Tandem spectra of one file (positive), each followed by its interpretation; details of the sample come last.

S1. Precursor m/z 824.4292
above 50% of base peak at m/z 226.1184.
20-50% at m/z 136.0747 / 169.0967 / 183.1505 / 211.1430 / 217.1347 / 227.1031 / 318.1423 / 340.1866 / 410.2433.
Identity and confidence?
No confident formula. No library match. Eluted at 4.8 min.

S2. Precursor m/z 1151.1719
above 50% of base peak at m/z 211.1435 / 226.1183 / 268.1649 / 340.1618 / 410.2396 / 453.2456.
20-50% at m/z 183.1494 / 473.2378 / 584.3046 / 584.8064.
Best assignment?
No confident formula. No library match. Eluted at 4.9 min.

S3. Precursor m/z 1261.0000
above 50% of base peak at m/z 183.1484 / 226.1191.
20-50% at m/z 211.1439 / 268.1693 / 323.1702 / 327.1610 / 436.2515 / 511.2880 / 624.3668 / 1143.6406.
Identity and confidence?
No confident formula. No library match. Eluted at 5.0 min.

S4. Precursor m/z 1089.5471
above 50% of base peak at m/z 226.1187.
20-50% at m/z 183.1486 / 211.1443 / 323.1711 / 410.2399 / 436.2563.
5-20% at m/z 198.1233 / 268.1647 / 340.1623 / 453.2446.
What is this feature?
No confident formula. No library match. Eluted at 5.0 min.

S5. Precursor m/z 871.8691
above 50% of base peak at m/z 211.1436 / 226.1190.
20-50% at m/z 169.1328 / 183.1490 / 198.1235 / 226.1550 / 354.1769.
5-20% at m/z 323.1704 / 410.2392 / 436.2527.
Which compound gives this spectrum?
No confident formula. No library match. Eluted at 5.0 min.

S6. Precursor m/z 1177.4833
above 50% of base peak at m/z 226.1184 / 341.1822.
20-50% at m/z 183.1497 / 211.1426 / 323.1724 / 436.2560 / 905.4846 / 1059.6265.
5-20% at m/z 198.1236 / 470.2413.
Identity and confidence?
No confident formula. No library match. Eluted at 5.1 min.

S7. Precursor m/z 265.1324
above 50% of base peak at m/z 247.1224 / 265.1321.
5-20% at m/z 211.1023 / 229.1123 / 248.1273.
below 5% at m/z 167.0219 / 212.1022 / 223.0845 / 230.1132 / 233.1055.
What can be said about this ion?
Losses from the precursor: H2O to 247.1224. Tentative composition C17H17N2O+. A better scan would help confirm this. (p = 0.68). Eluted at 6.1 min.

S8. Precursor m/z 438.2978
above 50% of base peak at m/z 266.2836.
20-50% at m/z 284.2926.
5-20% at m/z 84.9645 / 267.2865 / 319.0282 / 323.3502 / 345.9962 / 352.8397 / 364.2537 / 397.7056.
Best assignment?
Probably LPE O-16:1, C21H44NO6P, as [M+H]+. (p = 0.76). Eluted at 6.7 min.

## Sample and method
Organism or sample type: Homo sapiens
Acquired on: maXis
Material: breast milk
Extract: methanol-water (4:1)
Clinical group: healthy
Method: positive ESI, C18 RP-UPLC, maXis Impact, 5 uL injection
